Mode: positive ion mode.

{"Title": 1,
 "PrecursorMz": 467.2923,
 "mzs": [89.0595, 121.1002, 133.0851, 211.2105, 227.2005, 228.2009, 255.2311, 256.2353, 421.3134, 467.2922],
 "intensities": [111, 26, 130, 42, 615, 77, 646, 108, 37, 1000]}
[M+Na]+ of C31H40O2; best candidate, uncertain: Menaquinone-4, CC(C)=CCCC(C)=CCCC(C)=CCCC(C)=CCC1=C(C)C(=O)c2ccccc2C1=O. This scan alone may not settle the call. It comes off at 6.8 min.
Annotated peaks: 467.2922 C31H40NaO2+ (precursor); 255.2311 C16H31O2+; 227.2005 C14H27O2+
Possible structures for C31H40O2 [M+Na]+ (probability): Menaquinone-4, CC(C)=CCCC(C)=CCCC(C)=CCCC(C)=CCC1=C(C)C(=O)c2ccccc2C1=O: 53%; not listed: 47%

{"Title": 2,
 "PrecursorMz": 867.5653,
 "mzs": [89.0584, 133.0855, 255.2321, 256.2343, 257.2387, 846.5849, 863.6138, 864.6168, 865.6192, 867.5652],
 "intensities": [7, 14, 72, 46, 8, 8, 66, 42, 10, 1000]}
Best ion formula, uncertain: C42H84NaO16+. Another ion of the same compound would help confirm this. It comes off at 6.8 min.

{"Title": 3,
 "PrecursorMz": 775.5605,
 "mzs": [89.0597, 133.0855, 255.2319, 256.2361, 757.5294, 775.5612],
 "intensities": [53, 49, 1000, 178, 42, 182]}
Best ion formula, uncertain: C39H81O14+. What was isolated is the M+2 isotope of that ion. It comes off at 6.8 min.

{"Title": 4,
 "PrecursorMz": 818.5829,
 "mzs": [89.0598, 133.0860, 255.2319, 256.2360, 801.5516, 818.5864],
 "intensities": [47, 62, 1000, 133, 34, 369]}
Likely CCCCCCCCCCCCCC(=O)OCCOCCOCCOCCOCCOCCOCCOCCOCCOCCOCCOCCOCCO or a close isomer (C40H80O15, [M+NH4]+). Likely class: Fatty Acyls. It comes off at 6.8 min.
Annotated peaks: 818.5864 C40H84NO15+ (precursor); 255.2319 C16H31O2+; 133.0860 C6H13O3+; 89.0598 C4H9O2+
Possible structures for C40H80O15 [M+NH4]+ (probability): CCCCCCCCCCCCCC(=O)OCCOCCOCCOCCOCCOCCOCCOCCOCCOCCOCCOCCOCCO: 78%; not listed: 22%

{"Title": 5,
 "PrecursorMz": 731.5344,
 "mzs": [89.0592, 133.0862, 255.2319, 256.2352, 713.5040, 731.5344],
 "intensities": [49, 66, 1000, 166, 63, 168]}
Best ion formula, uncertain: C37H77O13+. What was isolated is the M+2 isotope of that ion. It comes off at 6.9 min.

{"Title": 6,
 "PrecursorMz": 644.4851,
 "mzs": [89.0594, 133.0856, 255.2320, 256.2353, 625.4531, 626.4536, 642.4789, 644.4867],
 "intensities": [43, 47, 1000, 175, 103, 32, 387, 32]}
Best ion formula, uncertain: C34H71KNO7+. Another ion of the same compound would help confirm this. It comes off at 6.9 min.
Annotated peaks: 644.4867 C34H71KNO7+ (precursor); 255.2320 C16H31O2+

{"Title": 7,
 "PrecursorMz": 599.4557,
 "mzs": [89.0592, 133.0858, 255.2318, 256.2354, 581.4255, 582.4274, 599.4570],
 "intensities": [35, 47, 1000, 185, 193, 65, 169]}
Best ion formula, uncertain: C31H65O10+. What was isolated is the M+2 isotope of that ion. It comes off at 6.9 min.

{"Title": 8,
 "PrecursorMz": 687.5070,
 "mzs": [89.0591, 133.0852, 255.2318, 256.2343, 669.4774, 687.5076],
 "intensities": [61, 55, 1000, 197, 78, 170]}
Likely formula C35H72O12 ([M+H]+, ion C35H73O12+). Likely class: Organooxygen compounds. What was isolated is the M+2 isotope of that ion. It comes off at 6.9 min.

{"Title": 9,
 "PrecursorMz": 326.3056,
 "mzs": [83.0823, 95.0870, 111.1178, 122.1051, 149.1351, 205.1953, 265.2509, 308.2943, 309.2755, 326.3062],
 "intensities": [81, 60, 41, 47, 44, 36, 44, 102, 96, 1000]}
Tentatively the lipid NAE 18:1 (C20H39NO2, [M+H]+). It comes off at 6.9 min.

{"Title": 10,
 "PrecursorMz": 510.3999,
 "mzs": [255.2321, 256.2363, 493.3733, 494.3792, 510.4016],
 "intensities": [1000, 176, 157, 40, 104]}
[M+NH4]+ of C26H52O8; a weak lead is CCCCCCCCCCCCCC(=O)OCCOCCOCCOCCOCCOCCO or something close to it. Likely class: Fatty Acyls. It comes off at 6.9 min.
Annotated peaks: 510.4016 C26H56NO8+ (precursor); 493.3733 C26H53O8+ (loss of NH3); 255.2321 C16H31O2+
Possible structures for C26H52O8 [M+NH4]+ (probability): CCCCCCCCCCCCCC(=O)OCCOCCOCCOCCOCCOCCO: 60%; not listed: 40%

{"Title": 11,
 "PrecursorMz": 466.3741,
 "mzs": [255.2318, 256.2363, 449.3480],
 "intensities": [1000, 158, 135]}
[M+NH4]+ of C24H48O7; a weak lead is CCCCCCCCCCCCCC(=O)OCCOCCOCCOCCOCCO or something close to it. Likely class: Fatty Acyls. It comes off at 6.9 min.
Annotated peaks: 449.3480 C24H49O7+ (loss of NH3); 255.2318 C16H31O2+
Possible structures for C24H48O7 [M+NH4]+ (probability): CCCCCCCCCCCCCC(=O)OCCOCCOCCOCCOCCO: 67%; not listed: 33%

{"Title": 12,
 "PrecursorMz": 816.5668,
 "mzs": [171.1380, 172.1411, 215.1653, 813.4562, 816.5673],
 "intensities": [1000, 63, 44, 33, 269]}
[M+NH4]+ of C40H78O15; a weak lead is CCCCCCCC(=O)OCCOCCOCCOCCOCCOCCOCCOCCOCCOCCOCCOCCOC(=O)CCCCCCC or something close to it. This scan alone may not settle the call. It comes off at 7.0 min.
Annotated peaks: 816.5673 C40H82NO15+ (precursor); 171.1380 C10H19O2+
Possible structures for C40H78O15 [M+NH4]+ (probability): CCCCCCCC(=O)OCCOCCOCCOCCOCCOCCOCCOCCOCCOCCOCCOCCOC(=O)CCCCCCC: 39%; CCCCCCCCCC(=O)OCCOCCOCCOCCOCCOCCOCCOCCOCCOCCOCCOCCOC(=O)CCCCC: 10%; CCCCC(CC)C(=O)OCCOCCOCCOCCOCCOCCOCCOCCOCCOCCOCCOCCOC(=O)C(CC)CCCC: 10%; CCCCCCCC(=O)OCCOCCOCCOCCOCCOCCOCCOCCOCCOCCOCCOCCOC(=O)C(CC)CCCC: 8%; not listed: 33%

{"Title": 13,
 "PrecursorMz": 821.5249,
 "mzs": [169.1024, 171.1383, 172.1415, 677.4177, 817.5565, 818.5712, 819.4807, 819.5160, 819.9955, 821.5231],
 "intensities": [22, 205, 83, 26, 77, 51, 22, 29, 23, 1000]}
Best ion formula, uncertain: C40H78NaO15+. This scan alone may not settle the call. It comes off at 7.0 min.

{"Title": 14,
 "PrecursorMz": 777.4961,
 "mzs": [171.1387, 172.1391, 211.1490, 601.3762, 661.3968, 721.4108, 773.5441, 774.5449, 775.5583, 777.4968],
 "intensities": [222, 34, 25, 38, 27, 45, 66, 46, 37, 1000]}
Best ion formula, uncertain: C38H74NaO14+. This scan alone may not settle the call. It comes off at 7.0 min.

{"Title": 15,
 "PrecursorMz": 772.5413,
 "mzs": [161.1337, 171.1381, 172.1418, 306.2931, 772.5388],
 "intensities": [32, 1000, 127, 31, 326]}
[M+NH4]+ of C38H74O14; a weak lead is CCCCCCCC(=O)OCCOCCOCCOCCOCCOCCOCCOCCOCCOCCOCCOC(=O)CCCCCCC or something close to it. This scan alone may not settle the call. It comes off at 7.0 min.
Annotated peaks: 772.5388 C38H78NO14+ (precursor); 171.1381 C10H19O2+
Possible structures for C38H74O14 [M+NH4]+ (probability): CCCCCCCC(=O)OCCOCCOCCOCCOCCOCCOCCOCCOCCOCCOCCOC(=O)CCCCCCC: 23%; CCCCCCCCCC(=O)OCCOCCOCCOCCOCCOCCOCCOCCOCCOCCOCCOC(=O)CCCCC: 19%; CCCCCCCC(=O)OCCOCCOCCOCCOCCOCCOCCOCCOCCOCCOCCOC(=O)C(CC)CCCC: 11%; CCCCC(CC)C(=O)OCCOCCOCCOCCOCCOCCOCCOCCOCCOCCOCCOC(=O)C(CC)CCCC: 4%; not listed: 43%

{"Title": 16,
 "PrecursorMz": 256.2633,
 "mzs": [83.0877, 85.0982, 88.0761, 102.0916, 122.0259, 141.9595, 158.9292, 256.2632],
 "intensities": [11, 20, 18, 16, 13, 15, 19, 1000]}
Likely formula C16H33NO ([M+H]+, ion C16H34NO+). It comes off at 7.0 min.

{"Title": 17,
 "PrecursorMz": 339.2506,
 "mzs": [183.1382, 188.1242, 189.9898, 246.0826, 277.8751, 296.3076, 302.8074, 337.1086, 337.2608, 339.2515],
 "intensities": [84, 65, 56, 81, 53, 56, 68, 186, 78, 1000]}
Best ion formula, uncertain: C18H36NaO4+. This scan alone may not settle the call. It comes off at 7.0 min.

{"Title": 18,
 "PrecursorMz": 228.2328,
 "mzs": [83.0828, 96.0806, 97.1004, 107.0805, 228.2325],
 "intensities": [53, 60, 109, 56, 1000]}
Likely formula C14H29NO ([M+H]+, ion C14H30NO+). It comes off at 7.2 min.
Annotated peaks: 228.2325 C14H30NO+ (precursor); 97.1004 C7H13+ (loss of C7H17NO); 96.0806 C6H10N+ (loss of C8H20O)
Possible structures for C14H29NO [M+H]+ (probability): 2-ethyl-4,4,6-trimethyl-2-pentan-2-yl-1,3-oxazinane, CCCC(C)C1(CC)NC(C)(C)CC(C)O1: 18%; 2-(2,2-dimethyl-4-pentyltetrahydro-2H-pyran-4-yl)ethanamine, CCCCCC1(CCN)CCOC(C)(C)C1: 5%; 2-[2,2-dimethyl-4-(3-methylbutyl)oxan-4-yl]ethanamine, CC(C)CCC1(CCN)CCOC(C)(C)C1: 4%; not listed: 73%

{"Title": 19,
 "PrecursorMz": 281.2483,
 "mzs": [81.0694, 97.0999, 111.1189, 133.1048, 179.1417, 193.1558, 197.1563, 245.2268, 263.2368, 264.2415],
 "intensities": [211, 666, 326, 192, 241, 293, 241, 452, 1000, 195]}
Composition C18H33O2+; not identified further. This scan alone may not settle the call. It comes off at 7.3 min.

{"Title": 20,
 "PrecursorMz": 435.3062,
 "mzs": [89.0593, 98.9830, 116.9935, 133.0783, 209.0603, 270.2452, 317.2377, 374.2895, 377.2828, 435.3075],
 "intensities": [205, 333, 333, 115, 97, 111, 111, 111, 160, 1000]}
Best ion formula, uncertain: C24H44NaO5+. Another ion of the same compound would help confirm this. It comes off at 7.3 min.

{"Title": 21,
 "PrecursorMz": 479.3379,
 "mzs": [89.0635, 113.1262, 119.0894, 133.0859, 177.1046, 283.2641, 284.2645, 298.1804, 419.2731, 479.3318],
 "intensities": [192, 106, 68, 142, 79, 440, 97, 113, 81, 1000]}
Low-mass fragments fit 133.0859 C6H13O3+. It comes off at 7.3 min.

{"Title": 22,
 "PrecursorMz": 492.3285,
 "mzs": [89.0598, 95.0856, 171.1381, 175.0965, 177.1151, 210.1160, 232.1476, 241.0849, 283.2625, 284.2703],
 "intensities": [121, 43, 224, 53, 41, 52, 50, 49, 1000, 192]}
Best ion formula, uncertain: C28H46NO6+. This scan alone may not settle the call. It comes off at 7.3 min.
Annotated peaks: 283.2625 C18H35O2+; 241.0849 C15H13O3+; 175.0965 C8H15O4+; 171.1381 C10H19O2+; 95.0856 C7H11+

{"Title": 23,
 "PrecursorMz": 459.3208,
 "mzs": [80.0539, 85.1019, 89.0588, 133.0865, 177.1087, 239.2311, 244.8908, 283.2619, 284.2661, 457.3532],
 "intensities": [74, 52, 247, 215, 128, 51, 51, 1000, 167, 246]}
Best ion formula, uncertain: C27H43N2O4+. This scan alone may not settle the call. It comes off at 7.3 min.
Annotated peaks: 283.2619 C18H35O2+ (loss of C9H8N2O2); 85.1019 C6H13+

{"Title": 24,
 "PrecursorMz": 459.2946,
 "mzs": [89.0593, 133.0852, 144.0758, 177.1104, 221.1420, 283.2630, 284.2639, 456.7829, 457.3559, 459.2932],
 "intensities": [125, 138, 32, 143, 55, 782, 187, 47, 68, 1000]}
Best ion formula, uncertain: C24H43O8+. This scan alone may not settle the call. It comes off at 7.4 min.
Annotated peaks: 459.2932 C24H43O8+ (precursor); 283.2630 C18H35O2+ (loss of C6H8O6); 133.0852 C6H13O3+; 89.0593 C4H9O2+

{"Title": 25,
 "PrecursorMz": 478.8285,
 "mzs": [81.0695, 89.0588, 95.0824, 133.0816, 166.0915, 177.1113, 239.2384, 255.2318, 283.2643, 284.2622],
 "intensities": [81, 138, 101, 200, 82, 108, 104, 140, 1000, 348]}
Low-mass fragments fit 89.0588 C4H9O2+, 81.0695 C6H9+. It comes off at 7.4 min.

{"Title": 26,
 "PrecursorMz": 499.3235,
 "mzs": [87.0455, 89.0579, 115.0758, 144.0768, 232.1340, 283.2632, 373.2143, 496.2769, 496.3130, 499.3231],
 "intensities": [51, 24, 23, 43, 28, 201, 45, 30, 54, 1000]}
Low-mass fragments fit 115.0758 C6H11O2+. It comes off at 7.4 min.

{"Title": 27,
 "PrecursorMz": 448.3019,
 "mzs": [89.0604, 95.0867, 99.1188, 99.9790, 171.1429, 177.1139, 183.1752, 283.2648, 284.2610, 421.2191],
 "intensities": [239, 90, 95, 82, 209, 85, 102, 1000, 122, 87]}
Low-mass fragments fit 89.0604 C4H9O2+. It comes off at 7.4 min.

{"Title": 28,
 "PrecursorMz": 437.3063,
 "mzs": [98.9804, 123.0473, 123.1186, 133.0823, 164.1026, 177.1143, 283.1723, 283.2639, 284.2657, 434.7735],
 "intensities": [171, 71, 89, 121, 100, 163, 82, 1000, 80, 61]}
Unknown. It comes off at 7.4 min.

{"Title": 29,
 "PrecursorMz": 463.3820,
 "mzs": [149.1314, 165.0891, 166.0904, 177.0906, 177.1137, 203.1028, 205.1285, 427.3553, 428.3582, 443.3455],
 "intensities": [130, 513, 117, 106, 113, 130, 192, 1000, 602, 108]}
Low-mass fragments fit 149.1314 C11H17+. It comes off at 7.5 min.

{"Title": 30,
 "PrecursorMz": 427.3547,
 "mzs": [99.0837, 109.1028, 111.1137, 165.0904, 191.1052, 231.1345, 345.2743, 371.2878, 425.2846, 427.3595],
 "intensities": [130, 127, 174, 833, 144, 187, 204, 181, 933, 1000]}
Unknown. It comes off at 7.5 min.

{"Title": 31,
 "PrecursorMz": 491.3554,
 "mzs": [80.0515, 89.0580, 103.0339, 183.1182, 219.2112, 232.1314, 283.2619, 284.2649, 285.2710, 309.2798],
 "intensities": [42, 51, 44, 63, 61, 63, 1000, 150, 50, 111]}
[M+H]+ of C26H50O8; a weak lead is CCCCCCCCCCCCCCCC(=O)OCCOCCOCCOCCOCC(=O)O or something close to it. This scan alone may not settle the call. It comes off at 7.5 min.
Annotated peaks: 309.2798 C20H37O2+ (loss of C6H14O6); 283.2619 C18H35O2+; 219.2112 C16H27+
Possible structures for C26H50O8 [M+H]+ (probability): CCCCCCCCCCCCCCCC(=O)OCCOCCOCCOCCOCC(=O)O: 66%; not listed: 34%

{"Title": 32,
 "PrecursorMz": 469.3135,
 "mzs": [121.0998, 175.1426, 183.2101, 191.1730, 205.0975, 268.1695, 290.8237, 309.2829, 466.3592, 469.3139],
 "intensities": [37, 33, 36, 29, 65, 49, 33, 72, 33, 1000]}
Best ion formula, uncertain: C26H45O7+. This scan alone may not settle the call. It comes off at 7.5 min.

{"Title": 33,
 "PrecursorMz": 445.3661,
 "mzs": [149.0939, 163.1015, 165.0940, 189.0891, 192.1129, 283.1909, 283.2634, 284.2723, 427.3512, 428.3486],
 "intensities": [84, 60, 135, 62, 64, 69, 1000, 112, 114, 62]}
Composition C29H49O3+; not identified further. This scan alone may not settle the call. It comes off at 7.5 min.
Annotated peaks: 283.2634 C18H35O2+ (loss of C11H14O)

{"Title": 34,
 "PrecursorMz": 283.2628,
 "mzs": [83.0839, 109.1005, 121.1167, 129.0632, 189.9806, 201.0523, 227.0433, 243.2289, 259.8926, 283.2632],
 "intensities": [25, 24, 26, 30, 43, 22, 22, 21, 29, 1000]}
Best ion formula, uncertain: C18H35O2+. It comes off at 7.5 min.

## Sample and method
Species: Homo sapiens
Mass spectrometer: maXis
Study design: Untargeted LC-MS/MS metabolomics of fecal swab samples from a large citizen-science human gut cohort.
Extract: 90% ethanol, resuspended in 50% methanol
Material: feces
Clinical group: unhealthy (not otherwise specified)
Study: AmericanGut3K dataset
